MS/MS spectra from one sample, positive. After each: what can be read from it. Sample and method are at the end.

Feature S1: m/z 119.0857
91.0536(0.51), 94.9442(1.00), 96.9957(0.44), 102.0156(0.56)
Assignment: Best ion formula, uncertain: C9H11+. Observed at 0.6 min.

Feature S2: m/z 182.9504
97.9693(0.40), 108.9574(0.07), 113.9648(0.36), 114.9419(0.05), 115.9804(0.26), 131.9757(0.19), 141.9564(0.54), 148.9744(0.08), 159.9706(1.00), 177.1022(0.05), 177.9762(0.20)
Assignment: Reads as inorganic or metal-containing ion. Observed at 0.9 min.

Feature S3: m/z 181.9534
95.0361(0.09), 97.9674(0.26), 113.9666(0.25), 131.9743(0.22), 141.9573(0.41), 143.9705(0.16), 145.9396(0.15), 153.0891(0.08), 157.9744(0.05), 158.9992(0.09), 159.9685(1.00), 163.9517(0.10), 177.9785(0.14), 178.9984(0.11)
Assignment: Reads as inorganic or metal-containing ion. Observed at 1.2 min.

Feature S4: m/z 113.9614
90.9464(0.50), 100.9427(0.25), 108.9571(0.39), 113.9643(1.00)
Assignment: Reads as inorganic or metal-containing ion. A better scan would help confirm this. Observed at 2.2 min.

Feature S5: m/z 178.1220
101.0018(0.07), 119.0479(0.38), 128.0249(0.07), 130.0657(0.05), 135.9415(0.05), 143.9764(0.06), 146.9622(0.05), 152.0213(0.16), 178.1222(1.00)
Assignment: Best ion formula, uncertain: C11H16NO+. Observed at 3.3 min.

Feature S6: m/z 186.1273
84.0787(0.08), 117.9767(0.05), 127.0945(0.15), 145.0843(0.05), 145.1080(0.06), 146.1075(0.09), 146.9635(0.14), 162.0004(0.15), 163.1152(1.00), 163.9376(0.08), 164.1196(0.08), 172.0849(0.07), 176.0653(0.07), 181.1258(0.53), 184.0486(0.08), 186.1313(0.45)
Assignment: Best ion formula, uncertain: C13H16N+. Much of the strong signal is not assigned to this ion. Observed at 3.9 min.

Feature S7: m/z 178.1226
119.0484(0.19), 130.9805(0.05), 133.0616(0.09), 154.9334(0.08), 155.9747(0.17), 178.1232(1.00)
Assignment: Ion formula C11H16NO+; adduct and structure open. Observed at 4.3 min.

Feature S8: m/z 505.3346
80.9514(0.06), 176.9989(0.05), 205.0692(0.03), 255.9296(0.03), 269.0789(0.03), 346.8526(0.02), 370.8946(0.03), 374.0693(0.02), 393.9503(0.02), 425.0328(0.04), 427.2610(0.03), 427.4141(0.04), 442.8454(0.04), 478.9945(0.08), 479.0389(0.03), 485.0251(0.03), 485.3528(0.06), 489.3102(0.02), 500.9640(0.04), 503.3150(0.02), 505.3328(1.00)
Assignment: Best ion formula, uncertain: C26H49O9+. A better scan would help confirm this. Observed at 4.4 min.

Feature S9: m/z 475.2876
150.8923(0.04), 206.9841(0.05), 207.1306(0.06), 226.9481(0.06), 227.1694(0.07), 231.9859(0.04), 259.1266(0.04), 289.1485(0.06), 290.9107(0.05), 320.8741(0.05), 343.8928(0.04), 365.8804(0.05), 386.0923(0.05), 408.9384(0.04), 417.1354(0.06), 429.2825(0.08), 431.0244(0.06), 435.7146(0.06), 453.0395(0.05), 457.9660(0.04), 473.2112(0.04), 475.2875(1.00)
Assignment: Best ion formula, uncertain: C28H43O4S+. A better scan would help confirm this. Observed at 4.7 min.

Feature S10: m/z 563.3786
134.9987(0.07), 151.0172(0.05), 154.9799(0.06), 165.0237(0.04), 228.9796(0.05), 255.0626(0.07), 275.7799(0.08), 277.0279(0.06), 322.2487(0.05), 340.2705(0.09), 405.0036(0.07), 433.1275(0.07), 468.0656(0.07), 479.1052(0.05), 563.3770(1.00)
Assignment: Best ion formula, uncertain: C27H56NaO10+. This ion alone may not settle the call. Observed at 4.7 min.

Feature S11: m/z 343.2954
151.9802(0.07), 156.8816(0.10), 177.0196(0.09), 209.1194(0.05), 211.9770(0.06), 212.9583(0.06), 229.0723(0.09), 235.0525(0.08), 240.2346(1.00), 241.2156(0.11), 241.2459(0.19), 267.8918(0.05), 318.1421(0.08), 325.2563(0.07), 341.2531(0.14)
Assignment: Best ion formula, uncertain: C19H39N2O3+. Observed at 4.7 min.

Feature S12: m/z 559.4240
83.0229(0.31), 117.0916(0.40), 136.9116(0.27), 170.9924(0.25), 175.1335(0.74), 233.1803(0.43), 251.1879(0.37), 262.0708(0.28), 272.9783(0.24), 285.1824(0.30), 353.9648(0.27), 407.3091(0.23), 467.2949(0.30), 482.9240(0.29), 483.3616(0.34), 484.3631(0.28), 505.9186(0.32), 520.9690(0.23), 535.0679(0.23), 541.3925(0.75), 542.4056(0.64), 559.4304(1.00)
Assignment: Fragments with one fitting formula: 117.0916 C6H13O2+, 83.0229 C3H3N2O+. Observed at 4.7 min.

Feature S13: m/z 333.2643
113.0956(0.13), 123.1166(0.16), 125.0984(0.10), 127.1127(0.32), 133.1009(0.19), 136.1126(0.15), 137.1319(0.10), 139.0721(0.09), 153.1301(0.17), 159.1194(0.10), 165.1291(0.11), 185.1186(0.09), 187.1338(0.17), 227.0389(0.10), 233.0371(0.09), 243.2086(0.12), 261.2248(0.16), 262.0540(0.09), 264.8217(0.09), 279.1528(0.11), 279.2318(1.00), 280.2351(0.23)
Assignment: Best ion formula, uncertain: C18H37O5+. Observed at 4.8 min.

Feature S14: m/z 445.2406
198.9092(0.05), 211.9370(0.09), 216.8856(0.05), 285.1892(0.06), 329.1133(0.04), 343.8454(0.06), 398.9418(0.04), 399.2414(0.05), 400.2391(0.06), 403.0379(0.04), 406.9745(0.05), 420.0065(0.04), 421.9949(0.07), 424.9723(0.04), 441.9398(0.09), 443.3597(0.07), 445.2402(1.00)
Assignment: Ion formula C20H38NaO9+; adduct and structure open. A better scan would help confirm this. Observed at 5.0 min.

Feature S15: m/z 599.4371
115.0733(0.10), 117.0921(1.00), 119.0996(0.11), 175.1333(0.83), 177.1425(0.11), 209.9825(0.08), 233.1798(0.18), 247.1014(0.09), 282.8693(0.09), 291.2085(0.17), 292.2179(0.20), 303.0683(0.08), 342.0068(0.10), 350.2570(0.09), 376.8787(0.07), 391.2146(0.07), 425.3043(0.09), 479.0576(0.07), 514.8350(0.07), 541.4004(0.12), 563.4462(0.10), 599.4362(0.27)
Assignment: Ion formula C30H63O11+; adduct and structure open. Observed at 5.0 min.

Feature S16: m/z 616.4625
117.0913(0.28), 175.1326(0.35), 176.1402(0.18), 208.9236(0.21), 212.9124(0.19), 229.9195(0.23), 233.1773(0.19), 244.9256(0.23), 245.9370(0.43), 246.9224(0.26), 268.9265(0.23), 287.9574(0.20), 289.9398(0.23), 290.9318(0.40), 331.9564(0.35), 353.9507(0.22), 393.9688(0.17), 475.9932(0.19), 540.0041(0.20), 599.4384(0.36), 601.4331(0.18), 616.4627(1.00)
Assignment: Best ion formula, uncertain: C30H66NO11+. A better scan would help confirm this. Much of the strong signal is not assigned to this ion. Observed at 5.0 min.

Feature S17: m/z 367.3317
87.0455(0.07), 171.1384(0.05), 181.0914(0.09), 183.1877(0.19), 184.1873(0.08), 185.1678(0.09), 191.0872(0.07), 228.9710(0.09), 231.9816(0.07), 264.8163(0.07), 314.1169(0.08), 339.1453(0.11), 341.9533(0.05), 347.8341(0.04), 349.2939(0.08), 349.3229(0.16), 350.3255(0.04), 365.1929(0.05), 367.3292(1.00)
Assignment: Best ion formula, uncertain: C22H43N2O2+. A better scan would help confirm this. Observed at 5.1 min.

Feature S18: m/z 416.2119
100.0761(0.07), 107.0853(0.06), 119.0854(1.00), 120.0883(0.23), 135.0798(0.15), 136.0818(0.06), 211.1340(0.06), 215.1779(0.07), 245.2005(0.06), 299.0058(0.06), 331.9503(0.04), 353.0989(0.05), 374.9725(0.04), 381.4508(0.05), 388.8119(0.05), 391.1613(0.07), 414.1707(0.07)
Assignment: Fragments with one fitting formula: 119.0854 C9H11+, 107.0853 C8H11+, 100.0761 C5H10NO+. Observed at 5.2 min.

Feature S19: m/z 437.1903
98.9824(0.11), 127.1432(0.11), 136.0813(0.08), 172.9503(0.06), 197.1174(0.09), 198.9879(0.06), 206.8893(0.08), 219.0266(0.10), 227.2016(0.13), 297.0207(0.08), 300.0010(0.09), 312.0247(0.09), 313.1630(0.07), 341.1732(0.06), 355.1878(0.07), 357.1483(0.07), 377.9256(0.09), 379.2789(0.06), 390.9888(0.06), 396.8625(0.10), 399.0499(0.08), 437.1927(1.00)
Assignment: Best ion formula, uncertain: C24H30NaO6+. A better scan would help confirm this. Observed at 5.2 min.

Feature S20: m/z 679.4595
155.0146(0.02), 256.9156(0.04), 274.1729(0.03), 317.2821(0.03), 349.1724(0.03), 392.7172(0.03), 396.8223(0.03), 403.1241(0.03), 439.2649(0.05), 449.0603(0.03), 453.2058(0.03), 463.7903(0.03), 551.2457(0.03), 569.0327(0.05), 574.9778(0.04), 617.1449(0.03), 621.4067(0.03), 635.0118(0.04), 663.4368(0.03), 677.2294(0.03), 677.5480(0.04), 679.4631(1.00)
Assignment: Best ion formula, uncertain: C33H68NaO12+. This ion alone may not settle the call. Observed at 5.2 min.

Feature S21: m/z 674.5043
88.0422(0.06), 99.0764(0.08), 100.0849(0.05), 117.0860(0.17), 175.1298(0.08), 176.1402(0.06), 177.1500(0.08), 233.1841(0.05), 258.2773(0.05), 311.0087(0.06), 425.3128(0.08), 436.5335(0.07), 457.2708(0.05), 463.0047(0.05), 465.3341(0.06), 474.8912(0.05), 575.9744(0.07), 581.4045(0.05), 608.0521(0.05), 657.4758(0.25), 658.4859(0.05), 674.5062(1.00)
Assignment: Ion formula C33H72NO12+; adduct and structure open. A better scan would help confirm this. Observed at 5.3 min.

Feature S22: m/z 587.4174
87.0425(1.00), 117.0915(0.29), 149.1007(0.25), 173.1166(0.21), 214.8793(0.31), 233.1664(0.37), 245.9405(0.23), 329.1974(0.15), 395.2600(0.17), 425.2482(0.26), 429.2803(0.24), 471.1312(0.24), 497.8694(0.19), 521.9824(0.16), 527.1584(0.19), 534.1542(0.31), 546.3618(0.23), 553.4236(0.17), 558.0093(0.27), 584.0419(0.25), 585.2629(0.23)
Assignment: Best ion formula, uncertain: C32H59O9+. A better scan would help confirm this. Much of the strong signal is not assigned to this ion. Observed at 5.3 min.

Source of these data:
MS platform: maXis
Study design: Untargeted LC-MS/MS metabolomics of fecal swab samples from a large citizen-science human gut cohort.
Run type: blank
Study: AmericanGut3K dataset
Keywords: Fecal
